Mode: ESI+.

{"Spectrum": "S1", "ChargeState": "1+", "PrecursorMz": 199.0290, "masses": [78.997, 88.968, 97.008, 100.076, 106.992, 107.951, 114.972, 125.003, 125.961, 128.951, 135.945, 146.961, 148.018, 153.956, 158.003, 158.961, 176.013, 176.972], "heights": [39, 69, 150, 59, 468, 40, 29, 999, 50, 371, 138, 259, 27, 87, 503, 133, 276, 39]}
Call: Likely inorganic or metal-containing ion. This scan alone may not settle the call. RT = 7.5 min

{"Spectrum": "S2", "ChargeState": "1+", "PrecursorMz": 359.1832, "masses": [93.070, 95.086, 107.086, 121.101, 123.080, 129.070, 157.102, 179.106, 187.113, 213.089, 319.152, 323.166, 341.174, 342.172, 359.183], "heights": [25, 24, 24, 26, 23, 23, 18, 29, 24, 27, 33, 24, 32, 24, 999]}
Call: Best ion formula, uncertain: C21H27O5+. This scan alone may not settle the call. RT = 7.5 min.
Peaks:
93.070 = C7H9+
95.086 = C7H11+
107.086 = C8H11+
121.101 = C9H13+
123.080 = C8H11O+
129.070 = C10H9+
157.102 = C12H13+
179.106 = C11H15O2+ (loss of C10H12O3)
319.152 = C18H23O5+ (loss of C3H4)
323.166 = C21H23O3+ (loss of 2 H2O)
341.174 = C21H25O4+ (loss of H2O)
359.183 = precursor

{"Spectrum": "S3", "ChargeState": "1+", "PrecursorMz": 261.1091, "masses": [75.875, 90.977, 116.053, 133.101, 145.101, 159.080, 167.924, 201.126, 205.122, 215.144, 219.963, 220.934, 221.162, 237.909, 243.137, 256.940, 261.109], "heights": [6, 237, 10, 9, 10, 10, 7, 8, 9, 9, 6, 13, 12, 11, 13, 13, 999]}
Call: Ion formula C13H18NaO4+; adduct and structure open. This ion alone may not settle the call. RT = 7.5 min

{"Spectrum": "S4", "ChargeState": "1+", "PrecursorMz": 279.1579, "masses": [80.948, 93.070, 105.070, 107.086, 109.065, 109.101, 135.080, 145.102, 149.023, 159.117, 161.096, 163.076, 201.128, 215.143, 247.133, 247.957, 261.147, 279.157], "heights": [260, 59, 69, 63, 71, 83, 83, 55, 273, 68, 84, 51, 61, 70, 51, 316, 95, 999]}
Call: Best ion formula, uncertain: C16H23O4+. RT = 7.5 min.
Peaks:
93.070 = C7H9+ (loss of C9H14O4)
105.070 = C8H9+ (loss of C8H14O4)
107.086 = C8H11+ (loss of C8H12O4)
109.065 = C7H9O+ (loss of C9H14O3)
109.101 = C8H13+ (loss of C8H10O4)
135.080 = C9H11O+ (loss of C7H12O3)
145.102 = C11H13+ (loss of C5H10O4)
149.023 = C8H5O3+ (loss of C8H18O)
159.117 = C12H15+ (loss of C4H8O4)
161.096 = C11H13O+ (loss of C5H10O3)
163.076 = C10H11O2+ (loss of C6H12O2)
201.128 = C14H17O+ (loss of C2H6O3)
215.143 = C15H19O+ (loss of CH2O2 + H2O)
247.133 = C15H19O3+ (loss of CH4O)
261.147 = C16H21O3+ (loss of H2O)
279.157 = precursor

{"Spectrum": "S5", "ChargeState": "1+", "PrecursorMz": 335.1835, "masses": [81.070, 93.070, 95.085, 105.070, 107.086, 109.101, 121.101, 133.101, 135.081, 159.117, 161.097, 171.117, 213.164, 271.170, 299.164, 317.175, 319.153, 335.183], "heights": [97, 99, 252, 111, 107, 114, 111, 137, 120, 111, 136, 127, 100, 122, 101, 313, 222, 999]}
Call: Best ion formula, uncertain: C19H27O5+. RT = 7.5 min.
Peaks:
81.070 = C6H9+
93.070 = C7H9+
95.085 = C7H11+
105.070 = C8H9+
107.086 = C8H11+
109.101 = C8H13+
121.101 = C9H13+
133.101 = C10H13+
135.081 = C9H11O+
159.117 = C12H15+ (loss of C7H12O5)
161.097 = C11H13O+ (loss of C8H14O4)
171.117 = C13H15+ (loss of C6H12O5)
213.164 = C16H21+ (loss of C3H6O5)
271.170 = C18H23O2+ (loss of CH2O2 + H2O)
299.164 = C19H23O3+ (loss of 2 H2O)
317.175 = C19H25O4+ (loss of H2O)
319.153 = C18H23O5+ (loss of CH4)
335.183 = precursor

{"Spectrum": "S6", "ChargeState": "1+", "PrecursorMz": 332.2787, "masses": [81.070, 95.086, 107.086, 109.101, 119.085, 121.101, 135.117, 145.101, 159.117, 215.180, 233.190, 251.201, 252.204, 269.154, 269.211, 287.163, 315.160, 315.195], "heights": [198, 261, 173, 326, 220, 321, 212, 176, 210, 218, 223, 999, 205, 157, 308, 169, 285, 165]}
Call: Ion C18H38NO4+, likely [M+NH4]+ of C18H34O4; structure open. This scan alone may not settle the call. RT = 7.6 min.
Peaks:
81.070 = C6H9+
95.086 = C7H11+
107.086 = C8H11+
109.101 = C8H13+
119.085 = C9H11+
121.101 = C9H13+
135.117 = C10H15+ (loss of C8H23NO4)
145.101 = C11H13+ (loss of C7H25NO4)
159.117 = C12H15+ (loss of C6H23NO4)
215.180 = C16H23+ (loss of C2H15NO4)
233.190 = C16H25O+ (loss of C2H13NO3)
251.201 = C16H27O2+ (loss of C2H11NO2)
269.211 = C16H29O3+ (loss of C2H9NO)

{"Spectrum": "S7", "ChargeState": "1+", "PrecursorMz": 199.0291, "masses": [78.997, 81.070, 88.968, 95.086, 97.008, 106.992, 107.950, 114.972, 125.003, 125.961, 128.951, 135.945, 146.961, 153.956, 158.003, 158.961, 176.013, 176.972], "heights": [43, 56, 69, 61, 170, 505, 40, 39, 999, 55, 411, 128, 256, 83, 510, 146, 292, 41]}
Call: Likely inorganic or metal-containing ion. This scan alone may not settle the call. RT = 7.6 min

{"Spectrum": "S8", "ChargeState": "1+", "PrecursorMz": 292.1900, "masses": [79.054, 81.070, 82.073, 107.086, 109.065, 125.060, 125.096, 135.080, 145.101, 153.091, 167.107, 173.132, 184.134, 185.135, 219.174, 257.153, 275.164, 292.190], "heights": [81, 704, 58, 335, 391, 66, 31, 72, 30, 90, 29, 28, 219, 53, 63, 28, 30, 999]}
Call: Best ion formula, uncertain: C17H26NO3+. RT = 7.6 min.
Peaks:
79.054 = C6H7+
81.070 = C6H9+
107.086 = C8H11+ (loss of C9H15NO3)
109.065 = C7H9O+ (loss of C10H17NO2)
125.060 = C7H9O2+ (loss of C10H17NO)
125.096 = C8H13O+ (loss of C9H13NO2)
135.080 = C9H11O+ (loss of C8H15NO2)
145.101 = C11H13+ (loss of C6H13NO3)
153.091 = C9H13O2+ (loss of C8H13NO)
167.107 = C10H15O2+ (loss of C7H11NO)
184.134 = C10H18NO2+ (loss of C7H8O)
219.174 = C15H23O+ (loss of C2H3NO2)
257.153 = C17H21O2+ (loss of H2O + NH3)
275.164 = C17H23O3+ (loss of NH3)
292.190 = precursor

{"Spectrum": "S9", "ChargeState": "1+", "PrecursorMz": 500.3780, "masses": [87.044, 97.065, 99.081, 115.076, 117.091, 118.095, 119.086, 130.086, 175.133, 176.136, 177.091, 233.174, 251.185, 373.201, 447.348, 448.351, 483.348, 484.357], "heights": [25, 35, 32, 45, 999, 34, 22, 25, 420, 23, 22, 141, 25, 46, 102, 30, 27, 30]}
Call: [M+NH4]+ of C24H50O9, probably PPG (8), CC(O)COC(C)COC(C)COC(C)COC(C)COC(C)COC(C)COC(C)CO. Class: Organooxygen compounds. RT = 7.6 min.
Peaks:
115.076 = C6H11O2+
117.091 = C6H13O2+
175.133 = C9H19O3+
233.174 = C12H25O4+
Candidates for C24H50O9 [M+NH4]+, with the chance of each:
PPG (8), CC(O)COC(C)COC(C)COC(C)COC(C)COC(C)COC(C)COC(C)CO, p=76%
OCCCOCCCOCCCOCCCOCCCOCCCOCCCOCCCO, p=5%
CC(O)COC(C)COC(C)COC(C)COCC(C)OCC(C)OCC(C)OCC(C)O, p=4%
none of these, p=15%

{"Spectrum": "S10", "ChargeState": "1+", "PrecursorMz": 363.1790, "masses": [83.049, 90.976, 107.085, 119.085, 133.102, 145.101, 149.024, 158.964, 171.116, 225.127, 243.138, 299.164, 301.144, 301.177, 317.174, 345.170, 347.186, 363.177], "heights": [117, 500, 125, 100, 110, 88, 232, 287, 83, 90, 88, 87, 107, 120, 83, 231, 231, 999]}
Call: Ion C20H27O6+, likely [M+H]+ of C20H26O6; structure open. RT = 7.6 min.
Peaks:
83.049 = C5H7O+
107.085 = C8H11+
119.085 = C9H11+
133.102 = C10H13+
145.101 = C11H13+
149.024 = C8H5O3+
171.116 = C13H15+ (loss of C7H12O6)
225.127 = C16H17O+ (loss of C4H10O5)
243.138 = C16H19O2+ (loss of C4H8O4)
299.164 = C19H23O3+ (loss of CH2O2 + H2O)
301.144 = C18H21O4+ (loss of C2H6O2)
317.174 = C19H25O4+ (loss of CH2O2)
345.170 = C20H25O5+ (loss of H2O)
363.177 = precursor

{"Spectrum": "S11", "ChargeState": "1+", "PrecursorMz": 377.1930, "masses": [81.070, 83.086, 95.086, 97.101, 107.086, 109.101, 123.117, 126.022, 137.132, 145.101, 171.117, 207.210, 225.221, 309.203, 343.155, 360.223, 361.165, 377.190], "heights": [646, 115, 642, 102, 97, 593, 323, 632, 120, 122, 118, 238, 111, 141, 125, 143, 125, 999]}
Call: Fragments with one fitting formula: 171.117 C13H15+, 145.101 C11H13+, 137.132 C10H17+, 123.117 C9H15+, 109.101 C8H13+, 107.086 C8H11+, 97.101 C7H13+, 95.086 C7H11+, 83.086 C6H11+, 81.070 C6H9+. No confident formula. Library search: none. RT = 7.6 min

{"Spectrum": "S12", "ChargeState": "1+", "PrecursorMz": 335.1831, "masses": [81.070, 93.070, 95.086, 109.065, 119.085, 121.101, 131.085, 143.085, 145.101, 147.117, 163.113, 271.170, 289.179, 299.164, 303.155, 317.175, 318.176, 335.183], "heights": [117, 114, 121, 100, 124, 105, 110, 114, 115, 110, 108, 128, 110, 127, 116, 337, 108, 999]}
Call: Ion formula C19H27O5+; adduct and structure open. This scan alone may not settle the call. RT = 7.6 min.
Peaks:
81.070 = C6H9+
93.070 = C7H9+
95.086 = C7H11+
109.065 = C7H9O+
119.085 = C9H11+
121.101 = C9H13+
131.085 = C10H11+
143.085 = C11H11+ (loss of C8H16O5)
145.101 = C11H13+ (loss of C8H14O5)
147.117 = C11H15+ (loss of C8H12O5)
163.113 = C11H15O+ (loss of C8H12O4)
271.170 = C18H23O2+ (loss of CH2O2 + H2O)
289.179 = C18H25O3+ (loss of CH2O2)
299.164 = C19H23O3+ (loss of 2 H2O)
317.175 = C19H25O4+ (loss of H2O)
335.183 = precursor

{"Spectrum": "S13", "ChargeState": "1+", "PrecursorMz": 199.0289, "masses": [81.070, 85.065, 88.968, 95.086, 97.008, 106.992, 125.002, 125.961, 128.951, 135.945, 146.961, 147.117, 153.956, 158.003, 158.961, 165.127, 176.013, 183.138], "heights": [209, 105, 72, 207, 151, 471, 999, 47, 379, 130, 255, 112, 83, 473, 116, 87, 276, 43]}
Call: Likely inorganic or metal-containing ion. This scan alone may not settle the call. RT = 7.7 min

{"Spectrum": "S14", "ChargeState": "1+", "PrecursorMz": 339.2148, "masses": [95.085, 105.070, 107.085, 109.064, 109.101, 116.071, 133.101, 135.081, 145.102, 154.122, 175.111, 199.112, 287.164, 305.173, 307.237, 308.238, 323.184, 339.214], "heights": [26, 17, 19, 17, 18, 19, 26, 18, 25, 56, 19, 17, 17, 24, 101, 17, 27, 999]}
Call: Fragments with one fitting formula: 145.102 C11H13+, 133.101 C10H13+, 116.071 C5H10NO2+, 109.101 C8H13+, 107.085 C8H11+, 105.070 C8H9+, 95.085 C7H11+. No confident formula. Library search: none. RT = 7.7 min

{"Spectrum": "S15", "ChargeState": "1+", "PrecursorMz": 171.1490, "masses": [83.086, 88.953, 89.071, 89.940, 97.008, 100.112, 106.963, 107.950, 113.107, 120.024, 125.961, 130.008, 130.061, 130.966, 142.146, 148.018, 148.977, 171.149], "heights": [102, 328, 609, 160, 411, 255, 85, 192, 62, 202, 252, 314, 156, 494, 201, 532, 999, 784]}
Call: Ion C9H19N2O+, likely [M+H]+ of C9H18N2O; structure open. Some main peaks are unassigned, so the spectrum may be mixed. RT = 7.7 min

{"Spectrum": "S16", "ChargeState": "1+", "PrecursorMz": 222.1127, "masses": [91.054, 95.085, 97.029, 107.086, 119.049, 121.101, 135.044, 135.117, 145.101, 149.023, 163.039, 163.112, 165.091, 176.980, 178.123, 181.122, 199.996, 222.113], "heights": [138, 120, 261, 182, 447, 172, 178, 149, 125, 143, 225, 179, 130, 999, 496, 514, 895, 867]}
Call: Best ion formula, uncertain: C12H16NO3+. RT = 7.7 min.
Peaks:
91.054 = C7H7+ (loss of C5H9NO3)
95.085 = C7H11+ (loss of C5H5NO3)
97.029 = C5H5O2+ (loss of C7H11NO)
107.086 = C8H11+ (loss of C4H5NO3)
119.049 = C8H7O+ (loss of C4H9NO2)
121.101 = C9H13+ (loss of C3H3NO3)
135.044 = C8H7O2+ (loss of C4H9NO)
135.117 = C10H15+ (loss of C2HNO3)
145.101 = C11H13+ (loss of CH3NO3)
149.023 = C8H5O3+ (loss of C4H11N)
163.039 = C9H7O3+ (loss of C3H9N)
163.112 = C11H15O+ (loss of CHNO2)
165.091 = C10H13O2+ (loss of C2H3NO)
178.123 = C11H16NO+ (loss of CO2)
222.113 = precursor

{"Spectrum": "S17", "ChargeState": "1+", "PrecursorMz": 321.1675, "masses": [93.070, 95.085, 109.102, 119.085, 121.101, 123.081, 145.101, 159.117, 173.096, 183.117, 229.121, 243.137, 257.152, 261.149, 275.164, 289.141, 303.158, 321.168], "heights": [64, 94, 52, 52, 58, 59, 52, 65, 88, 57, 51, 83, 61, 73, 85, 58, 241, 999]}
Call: Ion C18H25O5+, likely [M+H]+ of C18H24O5; structure open. This scan alone may not settle the call. RT = 7.7 min.
Peaks:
93.070 = C7H9+
95.085 = C7H11+
109.102 = C8H13+
119.085 = C9H11+
121.101 = C9H13+
123.081 = C8H11O+ (loss of C10H14O4)
145.101 = C11H13+ (loss of C7H12O5)
159.117 = C12H15+ (loss of C6H10O5)
173.096 = C12H13O+ (loss of C6H12O4)
183.117 = C14H15+ (loss of C4H10O5)
243.137 = C16H19O2+ (loss of C2H6O3)
257.152 = C17H21O2+ (loss of CH2O2 + H2O)
261.149 = C16H21O3+ (loss of C2H4O2)
275.164 = C17H23O3+ (loss of CH2O2)
303.158 = C18H23O4+ (loss of H2O)
321.168 = precursor

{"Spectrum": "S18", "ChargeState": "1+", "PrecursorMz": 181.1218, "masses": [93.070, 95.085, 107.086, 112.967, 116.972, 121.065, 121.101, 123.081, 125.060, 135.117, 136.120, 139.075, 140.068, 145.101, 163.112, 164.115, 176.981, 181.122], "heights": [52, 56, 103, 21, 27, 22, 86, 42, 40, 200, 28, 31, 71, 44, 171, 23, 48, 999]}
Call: [M+H]+ of C11H16O2, probably Dihydroactinidiolide, CC1(C)CCCC2(C)OC(=O)C=C12. Class: Benzofurans. RT = 7.7 min.
Peaks:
93.070 = C7H9+ (loss of C4H8O2)
95.085 = C7H11+ (loss of C4H6O2)
107.086 = C8H11+ (loss of C3H6O2)
121.065 = C8H9O+ (loss of C3H8O)
121.101 = C9H13+ (loss of C2H4O2)
123.081 = C8H11O+ (loss of C3H6O)
125.060 = C7H9O2+ (loss of C4H8)
135.117 = C10H15+ (loss of CH2O2)
139.075 = C8H11O2+ (loss of C3H6)
145.101 = C11H13+ (loss of 2 H2O)
163.112 = C11H15O+ (loss of H2O)
181.122 = precursor
Candidates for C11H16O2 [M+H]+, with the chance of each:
Dihydroactinidiolide, CC1(C)CCCC2(C)OC(=O)C=C12, p=81%
none of these, p=19%

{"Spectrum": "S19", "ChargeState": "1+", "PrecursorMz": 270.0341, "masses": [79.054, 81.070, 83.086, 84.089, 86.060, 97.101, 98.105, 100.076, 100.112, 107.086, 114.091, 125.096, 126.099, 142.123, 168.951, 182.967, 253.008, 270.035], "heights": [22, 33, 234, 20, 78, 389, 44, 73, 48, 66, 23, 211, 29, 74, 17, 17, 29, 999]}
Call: Ranked ion formulas (unconfirmed): C12H13ClNO2S+ 0.48. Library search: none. RT = 7.7 min

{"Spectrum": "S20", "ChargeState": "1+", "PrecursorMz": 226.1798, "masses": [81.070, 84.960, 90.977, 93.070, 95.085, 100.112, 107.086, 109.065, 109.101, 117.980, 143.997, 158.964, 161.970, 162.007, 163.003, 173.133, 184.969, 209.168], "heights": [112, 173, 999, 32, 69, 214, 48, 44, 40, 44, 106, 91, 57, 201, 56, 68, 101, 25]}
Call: Best ion formula, uncertain: C13H24NO2+. This scan alone may not settle the call. Some main peaks are unassigned, so the spectrum may be mixed. RT = 7.7 min

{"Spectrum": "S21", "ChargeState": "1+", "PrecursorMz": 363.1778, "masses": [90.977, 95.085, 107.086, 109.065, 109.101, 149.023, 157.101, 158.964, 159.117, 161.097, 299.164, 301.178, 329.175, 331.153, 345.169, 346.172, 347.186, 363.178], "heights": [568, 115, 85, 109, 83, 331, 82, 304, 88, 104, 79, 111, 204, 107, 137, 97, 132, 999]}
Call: Best ion formula, uncertain: C20H27O6+. This scan alone may not settle the call. RT = 7.8 min.
Peaks:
95.085 = C7H11+
107.086 = C8H11+
109.065 = C7H9O+
109.101 = C8H13+
149.023 = C8H5O3+
157.101 = C12H13+
159.117 = C12H15+
161.097 = C11H13O+
299.164 = C19H23O3+ (loss of CH2O2 + H2O)
301.178 = C19H25O3+ (loss of CH2O3)
331.153 = C19H23O5+ (loss of CH4O)
345.169 = C20H25O5+ (loss of H2O)
363.178 = precursor

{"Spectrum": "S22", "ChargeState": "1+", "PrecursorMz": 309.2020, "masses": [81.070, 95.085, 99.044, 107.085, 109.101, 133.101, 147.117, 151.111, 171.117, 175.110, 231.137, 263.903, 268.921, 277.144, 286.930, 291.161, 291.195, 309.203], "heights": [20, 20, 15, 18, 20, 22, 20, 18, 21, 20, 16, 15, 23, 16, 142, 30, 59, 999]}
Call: Fragments with one fitting formula: 147.117 C11H15+, 109.101 C8H13+, 107.085 C8H11+, 95.085 C7H11+, 81.070 C6H9+. No confident formula. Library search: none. RT = 7.8 min

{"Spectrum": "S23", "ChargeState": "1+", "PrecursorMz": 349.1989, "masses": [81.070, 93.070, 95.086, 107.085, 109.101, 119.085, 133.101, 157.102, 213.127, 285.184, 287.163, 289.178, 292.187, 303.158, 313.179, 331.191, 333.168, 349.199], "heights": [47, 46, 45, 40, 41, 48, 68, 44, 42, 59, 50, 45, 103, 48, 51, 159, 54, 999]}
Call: Best ion formula, uncertain: C20H29O5+. RT = 7.8 min.
Peaks:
81.070 = C6H9+
93.070 = C7H9+
95.086 = C7H11+
107.085 = C8H11+
109.101 = C8H13+
119.085 = C9H11+
133.101 = C10H13+
157.102 = C12H13+ (loss of C8H16O5)
213.127 = C15H17O+ (loss of C5H12O4)
285.184 = C19H25O2+ (loss of CH2O2 + H2O)
287.163 = C18H23O3+ (loss of C2H6O2)
303.158 = C18H23O4+ (loss of C2H6O)
313.179 = C20H25O3+ (loss of 2 H2O)
331.191 = C20H27O4+ (loss of H2O)
333.168 = C19H25O5+ (loss of CH4)
349.199 = precursor

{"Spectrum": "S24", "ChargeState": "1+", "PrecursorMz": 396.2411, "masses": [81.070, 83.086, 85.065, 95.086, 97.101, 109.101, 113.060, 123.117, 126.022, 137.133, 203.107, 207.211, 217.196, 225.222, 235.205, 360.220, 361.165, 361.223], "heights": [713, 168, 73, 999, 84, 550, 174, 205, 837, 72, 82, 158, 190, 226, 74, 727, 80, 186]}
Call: Ion C18H38NO6S+, likely [M+H]+ of C18H37NO6S; structure open. Class: Fatty Acyls. RT = 7.8 min.
Peaks:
81.070 = C6H9+
83.086 = C6H11+
85.065 = C5H9O+
95.086 = C7H11+
97.101 = C7H13+
109.101 = C8H13+
113.060 = C6H9O2+
123.117 = C9H15+
126.022 = C2H8NO3S+
137.133 = C10H17+
203.107 = C13H15O2+ (loss of C5H23NO4S)
207.211 = C15H27+ (loss of C3H11NO6S)
217.196 = C16H25+ (loss of C2H13NO6S)
225.222 = C15H29O+ (loss of C3H9NO5S)
235.205 = C16H27O+ (loss of C2H11NO5S)
360.220 = C18H34NO4S+ (loss of 2 H2O)
Candidates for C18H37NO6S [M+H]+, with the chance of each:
O=C(CCCCCCCCC(O)CCCCCCO)NCCS(=O)(=O)O (in silico), p=13%
CCCCCCCCCC(O)(CO)CCC(C)C(=O)NCCS(=O)(=O)O (in silico), p=3%
none of these, p=84%

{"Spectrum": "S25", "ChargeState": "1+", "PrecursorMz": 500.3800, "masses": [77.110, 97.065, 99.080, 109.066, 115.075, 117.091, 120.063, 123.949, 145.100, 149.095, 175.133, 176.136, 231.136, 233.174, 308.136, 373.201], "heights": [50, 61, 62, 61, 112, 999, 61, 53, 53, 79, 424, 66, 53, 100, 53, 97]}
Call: [M+NH4]+ of C24H50O9, probably PPG (8), CC(O)COC(C)COC(C)COC(C)COC(C)COC(C)COC(C)COC(C)CO. Class: Organooxygen compounds. RT = 7.8 min.
Peaks:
97.065 = C6H9O+
99.080 = C6H11O+
109.066 = C7H9O+
115.075 = C6H11O2+
117.091 = C6H13O2+
145.100 = C11H13+
175.133 = C9H19O3+
233.174 = C12H25O4+
Candidates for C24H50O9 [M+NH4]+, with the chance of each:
PPG (8), CC(O)COC(C)COC(C)COC(C)COC(C)COC(C)COC(C)COC(C)CO, p=74%
OCCCOCCCOCCCOCCCOCCCOCCCOCCCOCCCO, p=5%
CC(O)COC(C)COC(C)COC(C)COCC(C)OCC(C)OCC(C)OCC(C)O, p=4%
none of these, p=17%

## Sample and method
Source given for the study: environmental samples
Acquired on: Q Exactive
Preparation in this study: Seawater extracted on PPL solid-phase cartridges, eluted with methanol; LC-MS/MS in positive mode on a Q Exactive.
Extract: PPL solid-phase extraction
Material: seawater dissolved organic matter
Method: positive mode
Dataset: Marine DOM Hawaii K-Bay Survey
Tags: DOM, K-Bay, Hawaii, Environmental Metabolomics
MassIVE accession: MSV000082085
